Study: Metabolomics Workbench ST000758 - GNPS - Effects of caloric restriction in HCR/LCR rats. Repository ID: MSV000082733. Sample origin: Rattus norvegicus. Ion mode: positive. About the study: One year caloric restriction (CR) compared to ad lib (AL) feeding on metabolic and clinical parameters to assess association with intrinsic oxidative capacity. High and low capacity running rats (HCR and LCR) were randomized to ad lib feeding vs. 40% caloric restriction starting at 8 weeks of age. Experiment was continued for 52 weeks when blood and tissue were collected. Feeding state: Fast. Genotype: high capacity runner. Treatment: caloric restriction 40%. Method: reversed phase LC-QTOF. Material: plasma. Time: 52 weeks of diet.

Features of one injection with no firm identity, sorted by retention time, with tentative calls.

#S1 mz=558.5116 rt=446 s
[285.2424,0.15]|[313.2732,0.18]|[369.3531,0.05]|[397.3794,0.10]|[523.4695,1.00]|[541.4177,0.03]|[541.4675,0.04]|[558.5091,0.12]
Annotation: Tentative composition C33H68NO5+.
Fragment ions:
285.2424: C17H33O3+
313.2732: C19H37O3+
523.4695: C33H63O4+ (H2O + NH3 lost)
558.5091: C33H68NO5+ (precursor)

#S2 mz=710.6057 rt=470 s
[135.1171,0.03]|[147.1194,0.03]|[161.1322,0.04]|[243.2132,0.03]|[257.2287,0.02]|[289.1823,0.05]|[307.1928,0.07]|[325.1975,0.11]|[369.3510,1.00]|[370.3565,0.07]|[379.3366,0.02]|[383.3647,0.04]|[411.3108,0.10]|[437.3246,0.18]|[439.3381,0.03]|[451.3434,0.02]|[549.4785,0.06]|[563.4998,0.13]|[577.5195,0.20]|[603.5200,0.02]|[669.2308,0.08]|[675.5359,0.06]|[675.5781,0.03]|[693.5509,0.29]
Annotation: Tentative composition C46H80NO4+.
Fragment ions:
289.1823: C18H25O3+
307.1928: C18H27O4+
325.1975: C25H25+
369.3510: C27H45+
563.4998: C36H67O4+ (C10H13N lost)
577.5195: C37H69O4+ (C9H11N lost)

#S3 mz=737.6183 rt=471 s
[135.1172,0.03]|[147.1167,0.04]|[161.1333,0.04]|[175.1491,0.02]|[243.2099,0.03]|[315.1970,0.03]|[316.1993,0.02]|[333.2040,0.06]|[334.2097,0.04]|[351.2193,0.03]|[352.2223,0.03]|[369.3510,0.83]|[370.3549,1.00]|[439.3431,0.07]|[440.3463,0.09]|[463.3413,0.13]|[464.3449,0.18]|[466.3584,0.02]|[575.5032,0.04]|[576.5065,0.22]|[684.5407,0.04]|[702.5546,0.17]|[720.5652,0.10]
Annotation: Tentative composition C47H81N2O4+. This ion alone may not settle the call.
Fragment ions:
333.2040: C20H29O4+

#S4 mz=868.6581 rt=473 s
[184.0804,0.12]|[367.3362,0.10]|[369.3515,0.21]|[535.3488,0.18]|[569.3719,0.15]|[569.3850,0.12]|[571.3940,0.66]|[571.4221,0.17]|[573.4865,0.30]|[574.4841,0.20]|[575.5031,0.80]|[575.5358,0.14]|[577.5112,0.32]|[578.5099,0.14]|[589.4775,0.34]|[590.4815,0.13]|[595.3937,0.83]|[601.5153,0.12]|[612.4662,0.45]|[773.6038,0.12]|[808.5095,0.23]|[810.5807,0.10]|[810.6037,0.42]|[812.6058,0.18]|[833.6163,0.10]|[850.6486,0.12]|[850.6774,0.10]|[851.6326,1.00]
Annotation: Mass differences fit NH3 to 851.6326, H2O to 850.6486, C4H8 to 812.6058. No confident formula. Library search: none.

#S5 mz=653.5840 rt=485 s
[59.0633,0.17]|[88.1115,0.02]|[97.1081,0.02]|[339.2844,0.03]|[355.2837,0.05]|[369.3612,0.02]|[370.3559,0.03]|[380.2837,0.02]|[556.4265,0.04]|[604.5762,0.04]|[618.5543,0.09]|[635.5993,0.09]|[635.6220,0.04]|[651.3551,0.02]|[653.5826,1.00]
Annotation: Mass differences fit H2O + NH3 to 618.5543. Small ions: 88.1115 C5H14N+. No confident formula. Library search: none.

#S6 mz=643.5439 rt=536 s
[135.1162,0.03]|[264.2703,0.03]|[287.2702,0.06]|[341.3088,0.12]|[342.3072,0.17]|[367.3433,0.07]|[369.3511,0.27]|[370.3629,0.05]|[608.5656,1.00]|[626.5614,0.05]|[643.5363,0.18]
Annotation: Tentative composition C45H71O2+. This ion alone may not settle the call. Some main peaks are unassigned, so the spectrum may be mixed.

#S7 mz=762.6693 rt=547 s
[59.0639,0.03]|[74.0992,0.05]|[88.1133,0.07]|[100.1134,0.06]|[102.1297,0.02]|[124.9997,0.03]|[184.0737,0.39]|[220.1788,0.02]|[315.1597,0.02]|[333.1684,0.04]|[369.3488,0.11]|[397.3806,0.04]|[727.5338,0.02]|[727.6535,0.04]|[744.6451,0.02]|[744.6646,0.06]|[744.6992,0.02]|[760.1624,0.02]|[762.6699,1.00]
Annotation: A weak lead: PC O-36:0, C44H92NO6P, [M+H]+.
Fragment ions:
88.1133: C5H14N+
100.1134: C6H14N+
124.9997: C2H6O4P+
184.0737: C5H15NO4P+
397.3806: C29H49+
744.6646: C44H91NO5P+ (H2O lost)
762.6699: C44H93NO6P+ (precursor)

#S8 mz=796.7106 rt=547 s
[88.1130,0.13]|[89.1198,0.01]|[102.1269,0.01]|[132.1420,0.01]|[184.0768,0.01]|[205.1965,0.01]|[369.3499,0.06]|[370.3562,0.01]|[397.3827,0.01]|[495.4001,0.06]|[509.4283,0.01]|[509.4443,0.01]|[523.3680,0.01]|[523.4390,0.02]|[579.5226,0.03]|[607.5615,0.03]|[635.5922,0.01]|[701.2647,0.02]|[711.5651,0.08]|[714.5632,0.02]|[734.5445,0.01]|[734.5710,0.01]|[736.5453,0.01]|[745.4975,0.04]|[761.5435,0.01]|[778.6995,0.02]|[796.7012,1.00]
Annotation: Small ions: 102.1269 C6H16N+, 88.1130 C5H14N+. No confident formula. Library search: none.
